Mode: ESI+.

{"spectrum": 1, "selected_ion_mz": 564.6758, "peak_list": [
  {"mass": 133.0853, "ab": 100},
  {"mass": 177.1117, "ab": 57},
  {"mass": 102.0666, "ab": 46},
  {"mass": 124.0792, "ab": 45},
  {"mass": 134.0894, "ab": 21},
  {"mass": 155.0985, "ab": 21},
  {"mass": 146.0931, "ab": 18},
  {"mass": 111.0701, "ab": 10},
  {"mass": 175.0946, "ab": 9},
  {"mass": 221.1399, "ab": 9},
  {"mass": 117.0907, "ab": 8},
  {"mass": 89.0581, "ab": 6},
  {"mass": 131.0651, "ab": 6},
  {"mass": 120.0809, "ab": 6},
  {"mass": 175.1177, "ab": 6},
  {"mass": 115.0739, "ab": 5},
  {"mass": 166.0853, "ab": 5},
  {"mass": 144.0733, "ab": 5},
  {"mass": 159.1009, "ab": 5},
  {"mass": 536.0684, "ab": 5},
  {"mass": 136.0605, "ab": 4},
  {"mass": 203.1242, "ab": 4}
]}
Fragments with one fitting formula: 120.0809 C8H10N+, 89.0581 C4H9O2+. RT 5.5 min.

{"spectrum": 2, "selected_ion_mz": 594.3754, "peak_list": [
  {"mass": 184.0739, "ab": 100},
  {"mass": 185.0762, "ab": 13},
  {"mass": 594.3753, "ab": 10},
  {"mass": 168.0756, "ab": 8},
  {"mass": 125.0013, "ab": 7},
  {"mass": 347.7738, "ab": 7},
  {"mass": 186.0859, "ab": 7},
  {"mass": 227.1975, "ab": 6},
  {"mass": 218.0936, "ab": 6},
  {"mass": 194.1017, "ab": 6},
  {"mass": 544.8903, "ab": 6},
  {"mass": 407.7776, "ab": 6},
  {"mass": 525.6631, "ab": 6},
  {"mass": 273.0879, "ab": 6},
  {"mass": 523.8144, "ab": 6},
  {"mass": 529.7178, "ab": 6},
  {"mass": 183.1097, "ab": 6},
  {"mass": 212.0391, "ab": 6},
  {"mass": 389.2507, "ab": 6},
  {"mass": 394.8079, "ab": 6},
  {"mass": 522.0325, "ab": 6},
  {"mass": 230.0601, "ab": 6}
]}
Tentative composition C29H57NO9P+. (p = 0.67). RT 9.2 min.
Assigned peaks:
m/z 194.1017 C7H16NO5+
m/z 218.0936 C9H17NO3P+
m/z 594.3753 precursor

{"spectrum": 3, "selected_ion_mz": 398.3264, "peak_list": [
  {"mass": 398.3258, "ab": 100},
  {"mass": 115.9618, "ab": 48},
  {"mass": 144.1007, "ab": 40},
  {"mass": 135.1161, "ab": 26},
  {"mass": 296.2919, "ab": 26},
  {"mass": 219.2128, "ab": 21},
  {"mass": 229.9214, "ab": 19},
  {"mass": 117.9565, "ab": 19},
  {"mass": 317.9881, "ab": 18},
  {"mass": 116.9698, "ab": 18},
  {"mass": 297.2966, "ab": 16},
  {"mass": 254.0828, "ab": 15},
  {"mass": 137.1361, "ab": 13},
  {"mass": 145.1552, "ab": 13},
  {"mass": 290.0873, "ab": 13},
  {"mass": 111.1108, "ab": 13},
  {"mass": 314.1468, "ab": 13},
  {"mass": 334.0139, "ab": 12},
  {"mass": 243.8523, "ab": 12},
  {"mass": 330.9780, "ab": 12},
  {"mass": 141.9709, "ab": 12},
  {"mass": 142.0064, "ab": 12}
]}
Tentative composition C23H44NO4+. Much of the strong signal is not assigned to this ion. RT 8.7 min.

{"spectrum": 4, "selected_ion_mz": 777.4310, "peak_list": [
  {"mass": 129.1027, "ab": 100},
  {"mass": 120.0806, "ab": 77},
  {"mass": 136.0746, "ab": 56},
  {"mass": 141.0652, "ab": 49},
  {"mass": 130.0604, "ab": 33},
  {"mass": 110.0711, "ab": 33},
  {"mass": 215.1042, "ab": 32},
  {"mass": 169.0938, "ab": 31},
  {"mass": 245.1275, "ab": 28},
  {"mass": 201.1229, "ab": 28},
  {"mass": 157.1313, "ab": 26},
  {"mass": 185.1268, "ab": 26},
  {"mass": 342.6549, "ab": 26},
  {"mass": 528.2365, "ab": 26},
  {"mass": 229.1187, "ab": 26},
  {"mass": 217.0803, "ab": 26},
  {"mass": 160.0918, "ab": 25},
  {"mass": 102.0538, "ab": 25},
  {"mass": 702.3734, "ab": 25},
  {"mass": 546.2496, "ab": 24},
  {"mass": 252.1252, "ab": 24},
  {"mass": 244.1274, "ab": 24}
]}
Fragments with one fitting formula: 129.1027 C6H13N2O+, 120.0806 C8H10N+, 102.0538 C4H8NO2+. Possible markers: 120.0806 (phenylalanine immonium). RT 6.4 min.

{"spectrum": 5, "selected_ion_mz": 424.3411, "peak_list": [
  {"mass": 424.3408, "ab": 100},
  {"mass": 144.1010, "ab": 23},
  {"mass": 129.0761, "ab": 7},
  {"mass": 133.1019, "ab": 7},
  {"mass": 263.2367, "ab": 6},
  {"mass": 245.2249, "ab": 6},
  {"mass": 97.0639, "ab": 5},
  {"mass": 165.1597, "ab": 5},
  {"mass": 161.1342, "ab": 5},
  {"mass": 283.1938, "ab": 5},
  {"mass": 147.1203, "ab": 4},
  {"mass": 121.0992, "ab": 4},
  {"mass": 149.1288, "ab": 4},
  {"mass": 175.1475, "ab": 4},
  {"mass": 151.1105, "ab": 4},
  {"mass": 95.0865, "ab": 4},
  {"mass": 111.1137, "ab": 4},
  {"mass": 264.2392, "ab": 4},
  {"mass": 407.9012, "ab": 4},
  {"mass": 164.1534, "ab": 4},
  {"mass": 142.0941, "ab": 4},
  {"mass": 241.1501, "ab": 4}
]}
Tentative composition C25H46NO4+. RT 8.9 min.

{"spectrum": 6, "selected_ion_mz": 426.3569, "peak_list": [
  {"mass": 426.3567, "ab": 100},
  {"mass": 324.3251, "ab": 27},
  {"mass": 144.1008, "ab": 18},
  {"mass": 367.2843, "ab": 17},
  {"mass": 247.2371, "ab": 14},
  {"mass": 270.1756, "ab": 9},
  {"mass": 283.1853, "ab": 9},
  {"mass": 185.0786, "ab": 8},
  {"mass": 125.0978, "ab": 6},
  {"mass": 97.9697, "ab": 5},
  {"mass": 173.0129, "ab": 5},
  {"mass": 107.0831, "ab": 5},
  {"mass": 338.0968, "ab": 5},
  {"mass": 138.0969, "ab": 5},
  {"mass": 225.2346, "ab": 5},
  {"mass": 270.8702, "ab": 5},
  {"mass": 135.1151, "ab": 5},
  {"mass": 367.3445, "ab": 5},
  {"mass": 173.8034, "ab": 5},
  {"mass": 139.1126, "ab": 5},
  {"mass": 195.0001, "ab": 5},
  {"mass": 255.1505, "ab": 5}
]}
Tentative composition C25H48NO4+. RT 9.4 min.

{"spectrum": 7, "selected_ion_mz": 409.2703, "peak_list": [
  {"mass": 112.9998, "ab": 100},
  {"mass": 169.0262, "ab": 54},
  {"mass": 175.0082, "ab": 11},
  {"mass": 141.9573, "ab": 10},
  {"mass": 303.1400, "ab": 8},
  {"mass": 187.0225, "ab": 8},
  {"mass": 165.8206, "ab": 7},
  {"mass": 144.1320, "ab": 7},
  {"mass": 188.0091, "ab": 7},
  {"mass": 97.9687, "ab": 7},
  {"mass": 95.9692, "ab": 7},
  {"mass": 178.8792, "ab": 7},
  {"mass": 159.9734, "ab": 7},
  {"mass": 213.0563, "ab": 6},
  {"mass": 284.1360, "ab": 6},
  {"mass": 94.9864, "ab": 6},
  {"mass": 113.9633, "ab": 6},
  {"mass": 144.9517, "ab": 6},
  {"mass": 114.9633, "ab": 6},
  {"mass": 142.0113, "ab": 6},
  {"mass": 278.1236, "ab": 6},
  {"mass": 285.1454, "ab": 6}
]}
Tentative composition C25H38NaO3+. Another ion of the same compound would help confirm this. (p = 0.83). RT 10.3 min.
Assigned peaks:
m/z 169.0262 C9H6NaO2+

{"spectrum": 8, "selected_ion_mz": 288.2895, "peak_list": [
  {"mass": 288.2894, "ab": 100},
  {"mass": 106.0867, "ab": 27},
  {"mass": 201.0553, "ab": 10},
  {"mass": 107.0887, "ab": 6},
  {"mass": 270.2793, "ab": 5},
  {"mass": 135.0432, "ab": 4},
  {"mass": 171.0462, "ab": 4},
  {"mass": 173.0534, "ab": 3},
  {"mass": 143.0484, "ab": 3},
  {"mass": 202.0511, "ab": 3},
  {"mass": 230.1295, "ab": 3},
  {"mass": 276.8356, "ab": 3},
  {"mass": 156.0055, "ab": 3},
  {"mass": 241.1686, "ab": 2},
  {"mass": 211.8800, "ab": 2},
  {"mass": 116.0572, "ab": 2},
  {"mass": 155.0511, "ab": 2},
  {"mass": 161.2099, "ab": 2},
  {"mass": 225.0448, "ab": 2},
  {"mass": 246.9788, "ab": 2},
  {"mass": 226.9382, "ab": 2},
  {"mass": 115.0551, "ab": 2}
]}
Composition C17H38NO2+; not identified further. RT 7.3 min.

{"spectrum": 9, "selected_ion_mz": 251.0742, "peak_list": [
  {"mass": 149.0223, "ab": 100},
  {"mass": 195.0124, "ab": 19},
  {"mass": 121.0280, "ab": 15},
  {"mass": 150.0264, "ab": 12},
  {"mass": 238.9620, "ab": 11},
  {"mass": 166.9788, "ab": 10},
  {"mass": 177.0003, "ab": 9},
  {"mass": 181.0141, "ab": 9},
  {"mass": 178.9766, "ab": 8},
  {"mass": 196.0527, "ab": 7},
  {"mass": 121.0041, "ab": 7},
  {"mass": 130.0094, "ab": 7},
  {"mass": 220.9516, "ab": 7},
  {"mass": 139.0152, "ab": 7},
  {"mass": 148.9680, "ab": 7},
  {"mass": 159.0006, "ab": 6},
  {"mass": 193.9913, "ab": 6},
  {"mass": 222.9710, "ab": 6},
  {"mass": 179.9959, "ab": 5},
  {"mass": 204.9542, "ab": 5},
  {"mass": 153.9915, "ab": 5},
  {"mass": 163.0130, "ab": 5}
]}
Formula candidates: C9H15O8+ (33% of fragment height). Precursor loses C4H8 to 195.0124. RT 6.8 min.

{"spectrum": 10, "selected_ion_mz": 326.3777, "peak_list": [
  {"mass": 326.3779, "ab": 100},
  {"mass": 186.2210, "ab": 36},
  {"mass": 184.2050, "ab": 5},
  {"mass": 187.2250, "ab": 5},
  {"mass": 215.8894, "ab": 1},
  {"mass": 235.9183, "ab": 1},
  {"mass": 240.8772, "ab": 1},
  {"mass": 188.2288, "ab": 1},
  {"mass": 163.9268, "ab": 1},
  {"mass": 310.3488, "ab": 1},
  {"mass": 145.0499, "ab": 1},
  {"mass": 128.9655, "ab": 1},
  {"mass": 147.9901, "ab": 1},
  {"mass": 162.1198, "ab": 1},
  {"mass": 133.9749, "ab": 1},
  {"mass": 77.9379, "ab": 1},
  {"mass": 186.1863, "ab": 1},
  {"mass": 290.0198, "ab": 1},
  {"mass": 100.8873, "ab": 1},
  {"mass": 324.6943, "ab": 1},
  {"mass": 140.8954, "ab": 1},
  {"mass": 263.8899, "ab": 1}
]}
Tentatively Didecyl-dimethylammonium, CCCCCCCCCC[N+](C)(C)CCCCCCCCCC or a related isomer (C22H48N, [M]+). Likely class: Organonitrogen compounds. A better scan would help confirm this. (p = 0.54). RT 10.1 min.
Ranked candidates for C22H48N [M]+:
Didecyl-dimethylammonium, CCCCCCCCCC[N+](C)(C)CCCCCCCCCC, p=0.54
not listed, p=0.46
Assigned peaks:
m/z 184.2050 C12H26N+
m/z 186.2210 C12H28N+
m/z 326.3779 precursor

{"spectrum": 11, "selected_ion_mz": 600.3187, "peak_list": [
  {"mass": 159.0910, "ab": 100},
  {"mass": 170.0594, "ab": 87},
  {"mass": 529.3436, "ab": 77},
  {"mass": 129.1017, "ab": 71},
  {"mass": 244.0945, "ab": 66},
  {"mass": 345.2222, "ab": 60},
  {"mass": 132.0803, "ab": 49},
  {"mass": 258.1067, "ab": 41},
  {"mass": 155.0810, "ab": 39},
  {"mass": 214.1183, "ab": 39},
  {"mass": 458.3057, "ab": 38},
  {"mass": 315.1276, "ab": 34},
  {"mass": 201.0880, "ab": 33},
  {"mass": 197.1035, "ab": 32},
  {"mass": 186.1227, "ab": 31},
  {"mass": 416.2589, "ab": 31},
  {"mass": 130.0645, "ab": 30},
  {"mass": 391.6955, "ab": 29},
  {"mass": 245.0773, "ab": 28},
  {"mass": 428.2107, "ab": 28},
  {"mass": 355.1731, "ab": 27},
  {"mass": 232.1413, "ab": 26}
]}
Fragments with one fitting formula: 132.0803 C9H10N+, 130.0645 C9H8N+. Possible markers: 130.0645 (indole methylene). RT 4.6 min.

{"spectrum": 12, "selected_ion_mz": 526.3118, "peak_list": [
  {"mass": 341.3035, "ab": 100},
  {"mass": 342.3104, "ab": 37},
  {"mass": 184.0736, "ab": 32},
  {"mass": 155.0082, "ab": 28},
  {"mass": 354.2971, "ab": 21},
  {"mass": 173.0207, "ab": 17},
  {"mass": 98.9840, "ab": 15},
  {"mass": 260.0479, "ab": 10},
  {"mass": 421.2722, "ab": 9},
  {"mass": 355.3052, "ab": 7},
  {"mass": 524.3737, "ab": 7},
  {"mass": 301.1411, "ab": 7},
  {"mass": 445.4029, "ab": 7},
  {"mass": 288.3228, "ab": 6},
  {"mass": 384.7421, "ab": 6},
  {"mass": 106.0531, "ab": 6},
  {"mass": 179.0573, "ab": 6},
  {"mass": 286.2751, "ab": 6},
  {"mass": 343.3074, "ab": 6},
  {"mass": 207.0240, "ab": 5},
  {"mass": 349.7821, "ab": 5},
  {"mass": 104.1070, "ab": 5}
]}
Likely the lipid LPS 18:0 (C24H48NO9P, [M+H]+). (p = 0.87). RT 9.6 min.
Assigned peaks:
m/z 98.9840 H4O4P+
m/z 104.1070 C5H14NO+
m/z 173.0207 C3H10O6P+
m/z 286.2751 C17H36NO2+
m/z 301.1411 C11H26O7P+
m/z 341.3035 C21H41O3+
m/z 354.2971 C21H40NO3+
m/z 421.2722 C21H42O6P+

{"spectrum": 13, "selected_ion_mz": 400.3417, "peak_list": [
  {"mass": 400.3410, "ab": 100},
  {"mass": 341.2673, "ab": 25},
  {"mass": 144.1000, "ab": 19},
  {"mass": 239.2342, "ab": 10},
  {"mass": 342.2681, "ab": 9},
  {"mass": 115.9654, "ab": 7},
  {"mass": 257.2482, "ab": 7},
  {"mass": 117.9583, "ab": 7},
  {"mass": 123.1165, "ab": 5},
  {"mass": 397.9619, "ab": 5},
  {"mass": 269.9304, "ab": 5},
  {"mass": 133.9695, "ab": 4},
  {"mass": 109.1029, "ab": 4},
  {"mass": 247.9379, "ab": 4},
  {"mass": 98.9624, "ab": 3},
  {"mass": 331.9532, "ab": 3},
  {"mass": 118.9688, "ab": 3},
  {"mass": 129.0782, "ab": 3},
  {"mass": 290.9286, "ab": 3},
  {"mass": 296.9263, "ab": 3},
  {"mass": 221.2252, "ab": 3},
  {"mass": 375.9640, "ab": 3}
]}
Composition C23H46NO4+; not identified further. RT 9.2 min.

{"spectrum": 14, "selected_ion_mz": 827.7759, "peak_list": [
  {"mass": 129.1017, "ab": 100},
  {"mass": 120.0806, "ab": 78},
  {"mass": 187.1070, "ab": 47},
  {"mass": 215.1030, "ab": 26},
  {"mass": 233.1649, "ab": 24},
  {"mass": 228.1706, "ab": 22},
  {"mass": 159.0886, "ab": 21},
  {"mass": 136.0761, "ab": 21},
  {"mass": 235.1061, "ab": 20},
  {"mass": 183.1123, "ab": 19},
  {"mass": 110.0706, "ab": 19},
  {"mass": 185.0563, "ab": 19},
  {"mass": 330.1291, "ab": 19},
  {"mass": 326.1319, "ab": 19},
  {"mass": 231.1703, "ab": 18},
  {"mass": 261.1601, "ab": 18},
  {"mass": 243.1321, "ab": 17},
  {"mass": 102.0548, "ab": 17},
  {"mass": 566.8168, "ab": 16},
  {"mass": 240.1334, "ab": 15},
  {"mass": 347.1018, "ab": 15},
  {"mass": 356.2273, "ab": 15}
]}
Fragments with one fitting formula: 136.0761 C8H10NO+, 120.0806 C8H10N+, 102.0548 C4H8NO2+. Possible markers: 136.0761 (tyrosine immonium), 120.0806 (phenylalanine immonium). RT 6.6 min.

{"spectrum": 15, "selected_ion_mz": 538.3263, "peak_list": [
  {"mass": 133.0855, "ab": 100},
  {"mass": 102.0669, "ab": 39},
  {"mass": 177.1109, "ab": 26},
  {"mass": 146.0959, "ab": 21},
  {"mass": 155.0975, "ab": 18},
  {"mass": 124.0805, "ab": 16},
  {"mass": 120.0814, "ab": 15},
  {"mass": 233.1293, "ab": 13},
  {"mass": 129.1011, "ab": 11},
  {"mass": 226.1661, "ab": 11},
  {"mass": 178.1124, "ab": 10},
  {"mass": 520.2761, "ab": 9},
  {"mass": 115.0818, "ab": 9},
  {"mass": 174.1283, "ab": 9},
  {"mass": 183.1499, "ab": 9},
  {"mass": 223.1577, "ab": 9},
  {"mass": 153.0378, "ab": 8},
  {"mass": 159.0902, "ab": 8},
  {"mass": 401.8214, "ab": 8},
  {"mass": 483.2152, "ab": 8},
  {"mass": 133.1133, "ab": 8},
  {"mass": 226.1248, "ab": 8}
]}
Fragments with one fitting formula: 174.1283 C12H16N+, 146.0959 C10H12N+, 120.0814 C8H10N+. Possible markers: 120.0814 (phenylalanine immonium). RT 4.9 min.

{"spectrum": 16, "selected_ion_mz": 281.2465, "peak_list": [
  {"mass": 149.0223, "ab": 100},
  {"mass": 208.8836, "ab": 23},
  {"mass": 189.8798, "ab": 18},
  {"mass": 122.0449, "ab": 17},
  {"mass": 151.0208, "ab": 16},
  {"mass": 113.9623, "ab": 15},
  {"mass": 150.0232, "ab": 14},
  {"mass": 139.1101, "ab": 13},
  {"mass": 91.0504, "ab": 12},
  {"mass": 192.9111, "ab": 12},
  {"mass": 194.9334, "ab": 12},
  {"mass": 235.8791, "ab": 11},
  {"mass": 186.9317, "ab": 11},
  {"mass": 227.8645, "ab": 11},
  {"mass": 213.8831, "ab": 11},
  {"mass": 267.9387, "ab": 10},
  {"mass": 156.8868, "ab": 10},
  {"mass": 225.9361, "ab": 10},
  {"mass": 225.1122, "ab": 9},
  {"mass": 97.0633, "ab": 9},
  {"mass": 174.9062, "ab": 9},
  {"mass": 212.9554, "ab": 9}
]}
Tentative composition C18H33O2+. A better scan would help confirm this. Much of the strong signal is not assigned to this ion. RT 9.9 min.

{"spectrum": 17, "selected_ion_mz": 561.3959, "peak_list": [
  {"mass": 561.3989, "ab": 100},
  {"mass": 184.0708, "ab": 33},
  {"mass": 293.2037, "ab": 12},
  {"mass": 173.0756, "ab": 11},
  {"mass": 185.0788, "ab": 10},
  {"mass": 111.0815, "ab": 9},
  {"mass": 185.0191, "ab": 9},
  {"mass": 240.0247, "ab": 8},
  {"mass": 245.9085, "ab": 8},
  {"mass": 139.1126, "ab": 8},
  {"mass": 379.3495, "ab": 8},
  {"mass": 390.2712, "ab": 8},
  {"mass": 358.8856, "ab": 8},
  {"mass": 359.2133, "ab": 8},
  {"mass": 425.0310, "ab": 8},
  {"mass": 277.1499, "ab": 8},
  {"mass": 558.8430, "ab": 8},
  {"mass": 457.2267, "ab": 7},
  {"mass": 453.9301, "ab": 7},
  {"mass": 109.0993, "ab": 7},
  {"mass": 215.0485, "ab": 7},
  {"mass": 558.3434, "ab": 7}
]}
Fragments with one fitting formula: 139.1126 C9H15O+, 111.0815 C7H11O+. RT 9.6 min.

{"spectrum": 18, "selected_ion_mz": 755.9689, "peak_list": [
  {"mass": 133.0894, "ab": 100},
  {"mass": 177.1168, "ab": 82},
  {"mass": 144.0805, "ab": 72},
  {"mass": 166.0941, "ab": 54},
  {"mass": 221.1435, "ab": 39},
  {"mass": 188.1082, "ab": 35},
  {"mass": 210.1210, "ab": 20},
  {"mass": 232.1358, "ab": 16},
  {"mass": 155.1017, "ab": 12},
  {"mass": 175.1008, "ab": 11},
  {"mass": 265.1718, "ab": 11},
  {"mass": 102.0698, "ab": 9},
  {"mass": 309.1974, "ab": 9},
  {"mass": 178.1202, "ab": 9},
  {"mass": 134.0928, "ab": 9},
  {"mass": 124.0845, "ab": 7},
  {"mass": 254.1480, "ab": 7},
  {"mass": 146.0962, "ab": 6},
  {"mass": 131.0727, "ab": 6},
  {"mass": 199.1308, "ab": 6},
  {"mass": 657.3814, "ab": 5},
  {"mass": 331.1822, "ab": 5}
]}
Fragments with one fitting formula: 146.0962 C10H12N+, 144.0805 C10H10N+. RT 5.3 min.

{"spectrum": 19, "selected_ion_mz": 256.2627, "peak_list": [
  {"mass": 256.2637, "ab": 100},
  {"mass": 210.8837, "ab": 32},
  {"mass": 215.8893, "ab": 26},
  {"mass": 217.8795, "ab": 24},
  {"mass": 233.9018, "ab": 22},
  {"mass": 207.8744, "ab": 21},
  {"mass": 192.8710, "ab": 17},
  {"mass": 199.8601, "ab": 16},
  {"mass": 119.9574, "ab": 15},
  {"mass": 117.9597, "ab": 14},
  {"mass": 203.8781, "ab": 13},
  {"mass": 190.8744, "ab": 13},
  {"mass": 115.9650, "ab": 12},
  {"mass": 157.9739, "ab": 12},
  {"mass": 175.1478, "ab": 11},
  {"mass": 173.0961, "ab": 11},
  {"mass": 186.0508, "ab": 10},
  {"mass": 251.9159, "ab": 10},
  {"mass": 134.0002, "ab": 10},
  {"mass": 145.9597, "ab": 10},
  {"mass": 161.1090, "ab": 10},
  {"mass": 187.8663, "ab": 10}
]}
Tentative composition C16H34NO+. A better scan would help confirm this. Much of the strong signal is not assigned to this ion. RT 10.4 min.

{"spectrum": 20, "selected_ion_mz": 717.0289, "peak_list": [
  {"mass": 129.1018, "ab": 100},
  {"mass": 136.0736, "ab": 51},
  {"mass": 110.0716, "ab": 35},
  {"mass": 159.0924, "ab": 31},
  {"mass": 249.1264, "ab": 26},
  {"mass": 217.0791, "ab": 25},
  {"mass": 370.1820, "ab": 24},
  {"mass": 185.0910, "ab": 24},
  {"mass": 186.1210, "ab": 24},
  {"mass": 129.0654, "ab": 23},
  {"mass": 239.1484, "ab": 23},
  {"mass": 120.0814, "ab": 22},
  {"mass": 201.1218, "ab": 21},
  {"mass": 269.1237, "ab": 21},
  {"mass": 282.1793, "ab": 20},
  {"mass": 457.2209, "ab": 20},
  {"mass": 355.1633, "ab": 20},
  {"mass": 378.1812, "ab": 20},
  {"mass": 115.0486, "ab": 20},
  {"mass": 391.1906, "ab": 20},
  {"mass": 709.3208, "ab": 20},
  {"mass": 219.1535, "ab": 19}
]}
Fragments with one fitting formula: 120.0814 C8H10N+, 115.0486 C4H7N2O2+. Possible markers: 120.0814 (phenylalanine immonium). RT 6.6 min.

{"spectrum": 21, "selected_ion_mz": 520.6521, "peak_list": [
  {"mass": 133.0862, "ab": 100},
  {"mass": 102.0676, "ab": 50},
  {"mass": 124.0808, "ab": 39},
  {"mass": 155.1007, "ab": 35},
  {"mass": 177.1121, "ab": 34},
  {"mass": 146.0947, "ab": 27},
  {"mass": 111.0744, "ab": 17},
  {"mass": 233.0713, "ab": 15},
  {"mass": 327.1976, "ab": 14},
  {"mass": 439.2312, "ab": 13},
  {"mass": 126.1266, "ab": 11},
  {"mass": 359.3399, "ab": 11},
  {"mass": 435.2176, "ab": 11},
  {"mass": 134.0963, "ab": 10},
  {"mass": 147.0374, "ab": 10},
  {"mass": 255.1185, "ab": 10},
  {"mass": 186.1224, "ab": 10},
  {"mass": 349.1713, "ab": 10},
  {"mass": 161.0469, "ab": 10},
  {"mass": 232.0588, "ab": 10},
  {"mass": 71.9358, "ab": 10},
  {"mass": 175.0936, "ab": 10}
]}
Fragments with one fitting formula: 134.0963 C9H12N+, 126.1266 C8H16N+. RT 5.4 min.

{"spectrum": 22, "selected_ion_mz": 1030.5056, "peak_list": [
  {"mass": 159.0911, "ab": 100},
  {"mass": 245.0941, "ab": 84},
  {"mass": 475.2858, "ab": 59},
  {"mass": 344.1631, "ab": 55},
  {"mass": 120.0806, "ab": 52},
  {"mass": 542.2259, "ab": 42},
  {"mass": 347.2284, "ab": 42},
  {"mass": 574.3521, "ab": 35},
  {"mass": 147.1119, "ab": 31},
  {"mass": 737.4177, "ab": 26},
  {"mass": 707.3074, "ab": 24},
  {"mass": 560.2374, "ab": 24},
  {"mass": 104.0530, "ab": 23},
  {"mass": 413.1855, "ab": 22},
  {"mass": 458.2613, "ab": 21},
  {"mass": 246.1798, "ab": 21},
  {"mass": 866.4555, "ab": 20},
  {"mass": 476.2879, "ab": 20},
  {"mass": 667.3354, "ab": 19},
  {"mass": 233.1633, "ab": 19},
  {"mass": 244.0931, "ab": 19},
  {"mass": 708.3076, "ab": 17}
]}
Fragments with one fitting formula: 147.1119 C6H15N2O2+, 120.0806 C8H10N+. Possible markers: 120.0806 (phenylalanine immonium). RT 7.0 min.

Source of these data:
Source: Homo sapiens
MS platform: maXis
Material: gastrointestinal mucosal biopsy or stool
Method: aqueous extract, maXis
Data set: Human dataset
Accession: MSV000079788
